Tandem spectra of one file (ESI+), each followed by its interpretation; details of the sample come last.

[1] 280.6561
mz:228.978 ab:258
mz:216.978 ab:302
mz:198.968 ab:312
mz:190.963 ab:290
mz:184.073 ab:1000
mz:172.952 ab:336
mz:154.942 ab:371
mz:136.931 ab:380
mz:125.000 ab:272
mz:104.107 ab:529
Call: Likely inorganic or metal-containing ion. A better scan would help confirm this. RT = 6.6 min

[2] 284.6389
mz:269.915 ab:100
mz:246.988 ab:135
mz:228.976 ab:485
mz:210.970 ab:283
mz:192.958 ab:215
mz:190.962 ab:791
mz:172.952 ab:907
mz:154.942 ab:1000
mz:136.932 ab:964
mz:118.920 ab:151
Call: Likely inorganic or metal-containing ion. RT = 6.7 min

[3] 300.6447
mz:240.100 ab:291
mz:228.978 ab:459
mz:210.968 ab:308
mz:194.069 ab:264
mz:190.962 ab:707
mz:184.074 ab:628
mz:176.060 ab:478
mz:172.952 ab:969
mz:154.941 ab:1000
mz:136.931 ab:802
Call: Likely inorganic or metal-containing ion. RT = 6.9 min

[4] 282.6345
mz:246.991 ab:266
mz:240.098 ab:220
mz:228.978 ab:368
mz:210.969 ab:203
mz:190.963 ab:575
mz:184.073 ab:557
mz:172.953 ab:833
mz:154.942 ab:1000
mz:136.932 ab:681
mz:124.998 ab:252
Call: Likely inorganic or metal-containing ion. RT = 6.9 min

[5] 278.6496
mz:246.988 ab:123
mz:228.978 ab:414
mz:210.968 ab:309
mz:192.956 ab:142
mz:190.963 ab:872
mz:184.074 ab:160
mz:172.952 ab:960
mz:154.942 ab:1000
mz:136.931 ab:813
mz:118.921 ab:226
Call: Likely inorganic or metal-containing ion. RT = 7.0 min

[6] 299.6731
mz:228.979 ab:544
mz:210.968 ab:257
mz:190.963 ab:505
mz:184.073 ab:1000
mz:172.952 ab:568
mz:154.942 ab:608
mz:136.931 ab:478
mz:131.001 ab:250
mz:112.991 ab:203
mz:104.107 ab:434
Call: No formula scored well. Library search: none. RT = 7.1 min

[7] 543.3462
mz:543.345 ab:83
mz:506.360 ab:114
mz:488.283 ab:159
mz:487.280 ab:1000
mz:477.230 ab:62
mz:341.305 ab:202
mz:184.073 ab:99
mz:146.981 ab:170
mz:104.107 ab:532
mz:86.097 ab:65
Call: No formula scored well. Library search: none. RT = 7.1 min

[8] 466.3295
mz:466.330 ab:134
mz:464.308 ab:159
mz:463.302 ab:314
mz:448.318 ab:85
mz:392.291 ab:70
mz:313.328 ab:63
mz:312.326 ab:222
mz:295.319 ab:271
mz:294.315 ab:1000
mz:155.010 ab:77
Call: Likely the lipid LPE O-18:1 (C23H48NO6P, [M+H]+). A better scan would help confirm this. RT = 7.2 min.
Peaks:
466.330 = C23H49NO6P+ precursor
312.326 = C20H42NO+
294.315 = C20H40N+
155.010 = C3H8O5P+

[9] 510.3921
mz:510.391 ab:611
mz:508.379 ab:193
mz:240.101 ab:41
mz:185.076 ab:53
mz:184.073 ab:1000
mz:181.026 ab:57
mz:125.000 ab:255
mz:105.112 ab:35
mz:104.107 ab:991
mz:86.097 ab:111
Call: Likely the lipid LPC O-18:0 (C26H56NO6P, [M+H]+). RT = 7.3 min.
Peaks:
510.391 = C26H57NO6P+ precursor
240.101 = C8H19NO5P+
184.073 = C5H15NO4P+
181.026 = C5H10O5P+
125.000 = C2H6O4P+
104.107 = C5H14NO+
86.097 = C5H12N+

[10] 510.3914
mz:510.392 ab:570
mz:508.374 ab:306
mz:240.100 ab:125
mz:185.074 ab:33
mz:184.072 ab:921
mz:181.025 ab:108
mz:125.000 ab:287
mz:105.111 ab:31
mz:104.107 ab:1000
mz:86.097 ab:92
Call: Ion C26H57NO6P+, likely [M+H]+ of C26H56NO6P; structure open. RT = 7.3 min.
Peaks:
510.392 = C26H57NO6P+ precursor
240.100 = C8H19NO5P+
125.000 = C2H6O4P+
104.107 = C5H14NO+
86.097 = C5H12N+

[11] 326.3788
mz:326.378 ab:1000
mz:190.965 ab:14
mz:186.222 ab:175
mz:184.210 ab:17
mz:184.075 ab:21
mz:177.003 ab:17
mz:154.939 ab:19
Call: Best ion formula, uncertain: C22H48N+. Likely class: Organonitrogen compounds. RT = 7.4 min.
Peaks:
326.378 = C22H48N+ precursor
186.222 = C12H28N+

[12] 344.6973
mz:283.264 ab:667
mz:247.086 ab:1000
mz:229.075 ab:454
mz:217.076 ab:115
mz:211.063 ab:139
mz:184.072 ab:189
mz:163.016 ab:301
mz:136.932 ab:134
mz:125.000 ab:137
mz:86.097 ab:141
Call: No formula scored well. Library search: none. RT = 7.5 min

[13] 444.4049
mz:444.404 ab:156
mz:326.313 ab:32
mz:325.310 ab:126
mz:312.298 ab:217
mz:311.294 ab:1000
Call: Best ion formula, uncertain: C26H54NO4+. RT = 7.9 min.
Ranked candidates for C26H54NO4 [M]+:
CCCCCCCCCCCCCCCCCC(=O)OCC[N+](C)(C)CCOCCO (in silico) (0.11)
other (0.89)
Peaks:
444.404 = C26H54NO4+ precursor
325.310 = C21H41O2+
311.294 = C20H39O2+

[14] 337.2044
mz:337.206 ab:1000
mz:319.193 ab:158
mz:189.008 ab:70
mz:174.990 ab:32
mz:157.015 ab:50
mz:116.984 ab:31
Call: Best ion formula, uncertain: C19H30ClN2O+. RT = 8.0 min.
Ranked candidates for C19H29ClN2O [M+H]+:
CN1CCN(CC(c2cccc(Cl)c2)C2(O)CCCCC2)CC1 (0.43)
other (0.57)
Peaks:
337.206 = C19H30ClN2O+ precursor
319.193 = C19H28ClN2+
116.984 = C3H2ClN2O+

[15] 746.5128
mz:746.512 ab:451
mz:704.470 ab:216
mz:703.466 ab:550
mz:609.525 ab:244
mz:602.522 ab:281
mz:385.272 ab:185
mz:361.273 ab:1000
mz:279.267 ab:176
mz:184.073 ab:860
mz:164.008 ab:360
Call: Best ion formula, uncertain: C41H74NNaO7P+. RT = 8.2 min.
Peaks:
746.512 = C41H74NNaO7P+ precursor
703.466 = C39H69NaO7P+
361.273 = C23H37O3+
164.008 = C2H8NNaO4P+

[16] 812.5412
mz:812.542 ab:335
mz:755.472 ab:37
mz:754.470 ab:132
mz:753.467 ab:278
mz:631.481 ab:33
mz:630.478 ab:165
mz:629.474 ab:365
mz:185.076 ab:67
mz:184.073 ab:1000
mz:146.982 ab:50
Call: Best ion formula, uncertain: C42H80NNaO10P+. RT = 8.4 min.
Peaks:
812.542 = C42H80NNaO10P+ precursor
753.467 = C39H71NaO10P+
146.982 = C2H5NaO4P+

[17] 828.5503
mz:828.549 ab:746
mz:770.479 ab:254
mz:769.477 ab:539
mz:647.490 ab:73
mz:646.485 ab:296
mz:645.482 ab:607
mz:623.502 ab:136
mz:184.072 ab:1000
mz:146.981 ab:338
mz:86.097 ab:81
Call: Best ion formula, uncertain: C46H80NNaO8P+. Likely class: Glycerophospholipids. RT = 8.5 min.
Peaks:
828.549 = C46H80NNaO8P+ precursor
769.477 = C43H71NaO8P+
184.072 = C9H12O4+•
146.981 = C2H5NaO4P+
86.097 = C5H12N+

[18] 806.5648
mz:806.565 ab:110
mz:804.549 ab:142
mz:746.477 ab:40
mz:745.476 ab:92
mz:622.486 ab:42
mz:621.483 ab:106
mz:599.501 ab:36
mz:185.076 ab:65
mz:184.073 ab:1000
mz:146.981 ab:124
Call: Best ion formula, uncertain: C44H82NNaO8P+. Another ion of the same compound would help confirm this. RT = 8.5 min.
Peaks:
806.565 = C44H82NNaO8P+ precursor
146.981 = C2H5NaO4P+

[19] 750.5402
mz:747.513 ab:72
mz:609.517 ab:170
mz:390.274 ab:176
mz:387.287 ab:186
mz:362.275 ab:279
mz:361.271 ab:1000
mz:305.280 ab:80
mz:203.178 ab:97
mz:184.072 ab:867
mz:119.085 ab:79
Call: Best ion formula, uncertain: C43H77NO7P+. A better scan would help confirm this. RT = 8.7 min

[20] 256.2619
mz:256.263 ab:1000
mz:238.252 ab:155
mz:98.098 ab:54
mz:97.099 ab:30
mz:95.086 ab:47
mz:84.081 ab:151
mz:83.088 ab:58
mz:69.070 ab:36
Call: Precursor loses H2O to 238.252. No formula scored well. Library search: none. RT = 8.7 min

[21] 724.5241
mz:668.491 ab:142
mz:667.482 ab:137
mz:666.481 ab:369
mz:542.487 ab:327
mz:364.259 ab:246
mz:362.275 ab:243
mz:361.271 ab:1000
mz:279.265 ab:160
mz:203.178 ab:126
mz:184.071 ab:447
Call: Best ion formula, uncertain: C39H76NNaO7P+. Another ion of the same compound would help confirm this. RT = 8.7 min.
Peaks:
361.271 = C21H38NaO3+
279.265 = C17H36NaO+

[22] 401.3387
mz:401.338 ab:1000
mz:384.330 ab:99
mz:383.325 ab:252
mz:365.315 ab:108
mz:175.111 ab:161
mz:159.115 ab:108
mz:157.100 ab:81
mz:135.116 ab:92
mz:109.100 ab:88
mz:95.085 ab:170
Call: No formula scored well. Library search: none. RT = 8.8 min

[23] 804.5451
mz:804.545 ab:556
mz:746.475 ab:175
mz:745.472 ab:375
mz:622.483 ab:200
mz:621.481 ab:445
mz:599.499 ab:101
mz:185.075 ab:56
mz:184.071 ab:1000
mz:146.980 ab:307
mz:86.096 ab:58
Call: Precursor loses C3H9N to 745.472. No formula scored well. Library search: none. RT = 8.9 min

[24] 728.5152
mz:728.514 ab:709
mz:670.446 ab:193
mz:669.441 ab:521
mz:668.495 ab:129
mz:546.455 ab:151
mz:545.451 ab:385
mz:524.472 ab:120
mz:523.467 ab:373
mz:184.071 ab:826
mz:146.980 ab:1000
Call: Precursor loses C3H9N to 669.441, C2H4O2 to 668.495. No formula scored well. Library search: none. RT = 8.9 min

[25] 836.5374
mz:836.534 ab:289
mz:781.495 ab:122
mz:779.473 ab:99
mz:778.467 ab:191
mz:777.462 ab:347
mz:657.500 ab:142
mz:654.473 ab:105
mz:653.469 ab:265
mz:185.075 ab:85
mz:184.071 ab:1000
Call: Best ion formula, uncertain: C44H80NNaO10P+. Another ion of the same compound would help confirm this. RT = 8.9 min

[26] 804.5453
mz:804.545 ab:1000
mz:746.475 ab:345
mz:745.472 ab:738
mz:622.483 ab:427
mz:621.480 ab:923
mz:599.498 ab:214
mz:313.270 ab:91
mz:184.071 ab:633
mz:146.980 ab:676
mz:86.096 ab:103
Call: Precursor loses C3H9N to 745.472. No formula scored well. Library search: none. RT = 9.0 min

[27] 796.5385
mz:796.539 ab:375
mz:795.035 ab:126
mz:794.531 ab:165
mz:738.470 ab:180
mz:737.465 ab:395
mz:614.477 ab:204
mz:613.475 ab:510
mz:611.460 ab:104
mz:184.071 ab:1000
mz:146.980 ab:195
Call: Precursor loses C3H9N to 737.465. No formula scored well. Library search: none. RT = 9.0 min

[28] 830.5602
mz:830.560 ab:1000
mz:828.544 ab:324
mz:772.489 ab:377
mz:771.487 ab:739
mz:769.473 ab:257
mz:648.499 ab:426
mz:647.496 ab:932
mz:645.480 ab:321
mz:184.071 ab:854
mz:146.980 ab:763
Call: Precursor loses C3H9N to 771.487. No formula scored well. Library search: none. RT = 9.0 min

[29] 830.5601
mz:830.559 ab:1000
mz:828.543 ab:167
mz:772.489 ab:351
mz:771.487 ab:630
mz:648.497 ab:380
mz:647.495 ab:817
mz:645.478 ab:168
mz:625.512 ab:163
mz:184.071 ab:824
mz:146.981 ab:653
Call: Precursor loses C3H9N to 771.487. No formula scored well. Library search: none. RT = 9.1 min

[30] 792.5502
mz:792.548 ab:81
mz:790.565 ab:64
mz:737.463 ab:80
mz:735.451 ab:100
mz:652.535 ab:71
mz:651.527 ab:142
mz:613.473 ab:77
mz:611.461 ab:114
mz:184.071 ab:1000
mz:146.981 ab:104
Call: Best ion formula, uncertain: C45H79NO8P+. A better scan would help confirm this. RT = 9.1 min

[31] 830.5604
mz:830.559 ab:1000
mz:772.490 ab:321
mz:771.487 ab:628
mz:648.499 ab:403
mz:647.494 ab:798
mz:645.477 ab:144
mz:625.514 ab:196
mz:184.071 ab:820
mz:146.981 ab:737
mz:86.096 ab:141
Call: Precursor loses C3H9N to 771.487. No formula scored well. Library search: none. RT = 9.1 min

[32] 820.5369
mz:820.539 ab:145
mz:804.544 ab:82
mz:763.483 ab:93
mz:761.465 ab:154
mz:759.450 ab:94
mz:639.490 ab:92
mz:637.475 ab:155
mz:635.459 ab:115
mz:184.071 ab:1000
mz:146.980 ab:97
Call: Precursor loses C3H9N to 761.465. No formula scored well. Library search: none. RT = 9.1 min

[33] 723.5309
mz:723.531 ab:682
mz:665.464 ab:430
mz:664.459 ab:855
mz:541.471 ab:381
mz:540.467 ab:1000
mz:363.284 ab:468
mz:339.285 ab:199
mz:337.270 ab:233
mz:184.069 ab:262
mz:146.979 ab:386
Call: Precursor loses C3H9N to 664.459. No formula scored well. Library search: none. RT = 9.4 min

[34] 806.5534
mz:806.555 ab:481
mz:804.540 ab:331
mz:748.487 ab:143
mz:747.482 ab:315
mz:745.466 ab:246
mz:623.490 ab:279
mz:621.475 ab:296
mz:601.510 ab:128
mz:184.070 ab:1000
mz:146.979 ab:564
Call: Best ion formula, uncertain: C42H81NO11P+. Another ion of the same compound would help confirm this. RT = 9.5 min

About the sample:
Organism or sample type: Mus musculus
Acquired on: impact
Preparation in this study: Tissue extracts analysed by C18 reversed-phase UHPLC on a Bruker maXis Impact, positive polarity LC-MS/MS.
Method: C18 RP-UHPLC positive maXis Impact
Material: vagina
Treatment: GBS colonization
Keywords: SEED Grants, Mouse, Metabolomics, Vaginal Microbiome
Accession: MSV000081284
